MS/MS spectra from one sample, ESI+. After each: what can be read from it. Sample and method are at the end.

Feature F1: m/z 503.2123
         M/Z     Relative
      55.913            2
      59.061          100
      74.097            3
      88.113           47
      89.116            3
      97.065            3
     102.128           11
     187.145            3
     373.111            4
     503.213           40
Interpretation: Low-mass fragments fit 102.128 C6H16N+, 88.113 C5H14N+, 59.061 C2H7N2+. Retention time: 1.9 min.

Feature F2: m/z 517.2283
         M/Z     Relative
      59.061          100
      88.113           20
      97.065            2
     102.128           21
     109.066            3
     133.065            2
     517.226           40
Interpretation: Low-mass fragments fit 102.128 C6H16N+, 88.113 C5H14N+, 59.061 C2H7N2+. Retention time: 1.9 min.

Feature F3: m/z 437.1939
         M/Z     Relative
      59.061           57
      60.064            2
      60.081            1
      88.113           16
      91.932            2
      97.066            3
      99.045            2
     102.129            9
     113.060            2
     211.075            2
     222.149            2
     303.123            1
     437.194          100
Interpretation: Low-mass fragments fit 102.129 C6H16N+, 88.113 C5H14N+, 59.061 C2H7N2+. Retention time: 1.9 min.

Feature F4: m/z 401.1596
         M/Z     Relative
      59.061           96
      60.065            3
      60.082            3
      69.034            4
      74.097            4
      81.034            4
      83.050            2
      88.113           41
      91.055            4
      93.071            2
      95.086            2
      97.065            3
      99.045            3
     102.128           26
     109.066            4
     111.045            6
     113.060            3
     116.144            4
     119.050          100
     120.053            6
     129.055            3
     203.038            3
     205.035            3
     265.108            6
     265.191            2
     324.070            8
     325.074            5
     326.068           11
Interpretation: Ion C22H25O7+, likely [M+H]+ of C22H24O7; structure open. Some main peaks are unassigned, so the spectrum may be mixed. Retention time: 1.9 min.

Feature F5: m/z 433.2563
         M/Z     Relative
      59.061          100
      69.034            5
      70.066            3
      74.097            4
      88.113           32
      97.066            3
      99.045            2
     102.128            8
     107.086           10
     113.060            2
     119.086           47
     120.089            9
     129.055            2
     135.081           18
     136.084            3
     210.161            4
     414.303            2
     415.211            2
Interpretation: Low-mass fragments fit 119.086 C9H11+, 107.086 C8H11+, 102.128 C6H16N+, 88.113 C5H14N+, 59.061 C2H7N2+. Retention time: 1.9 min.

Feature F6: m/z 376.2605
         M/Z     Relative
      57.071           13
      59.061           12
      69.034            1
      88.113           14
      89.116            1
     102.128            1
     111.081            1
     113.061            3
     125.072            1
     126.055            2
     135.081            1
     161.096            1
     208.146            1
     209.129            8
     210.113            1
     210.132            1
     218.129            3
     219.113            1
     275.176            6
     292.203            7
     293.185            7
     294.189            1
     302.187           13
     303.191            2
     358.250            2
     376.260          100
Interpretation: Mass differences fit H2O to 358.250. [M+H]+ of C21H33N3O3; best candidate, uncertain: CC(C)(C)C(=O)Nc1cc(NC(=O)C(C)(C)C)cc(NC(=O)C(C)(C)C)c1. Class: Benzene and substituted derivatives. Retention time: 2.0 min.
Structure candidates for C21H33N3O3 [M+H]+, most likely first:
- CC(C)(C)C(=O)Nc1cc(NC(=O)C(C)(C)C)cc(NC(=O)C(C)(C)C)c1 (0.66)
- CC(C)(C)C(=O)Nc1cccc(NC(=O)C(C)(C)C)c1NC(=O)C(C)(C)C (0.04)
- N-[3,5-bis(2-methylbutanoylamino)phenyl]-2-methylbutanamide, CCC(C)C(=O)Nc1cc(NC(=O)C(C)CC)cc(NC(=O)C(C)CC)c1 (0.04)
- CC(C)CC(=O)Nc1cc(NC(=O)C(C)(C)C)cc(NC(=O)C(C)(C)C)c1 (0.03)
- something else (0.23)

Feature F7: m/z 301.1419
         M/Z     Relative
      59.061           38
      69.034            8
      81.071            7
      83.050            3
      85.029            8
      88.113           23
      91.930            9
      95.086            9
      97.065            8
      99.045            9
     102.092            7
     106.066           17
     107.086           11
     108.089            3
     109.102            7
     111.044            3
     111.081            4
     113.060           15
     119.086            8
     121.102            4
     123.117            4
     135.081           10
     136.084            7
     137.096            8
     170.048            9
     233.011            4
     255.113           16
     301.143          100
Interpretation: Best ion formula, uncertain: C13H21N2O6+. This spectrum alone may not be enough to confirm it. Retention time: 2.0 min.

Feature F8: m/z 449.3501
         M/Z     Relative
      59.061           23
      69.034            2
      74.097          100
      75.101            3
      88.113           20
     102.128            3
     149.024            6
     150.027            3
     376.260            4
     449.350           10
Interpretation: Low-mass fragments fit 88.113 C5H14N+, 74.097 C4H12N+, 59.061 C2H7N2+. Formula candidates: C25H45N4O3+ 0.42. Retention time: 2.0 min.

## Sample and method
Sample origin: Homo sapiens
MS platform: Q-Exactive
Preparation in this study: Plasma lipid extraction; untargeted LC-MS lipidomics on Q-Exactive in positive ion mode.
Material: plasma
Method: positive mode LC-MS, Q-Exactive
Clinical group: early-stage lung cancer
Title: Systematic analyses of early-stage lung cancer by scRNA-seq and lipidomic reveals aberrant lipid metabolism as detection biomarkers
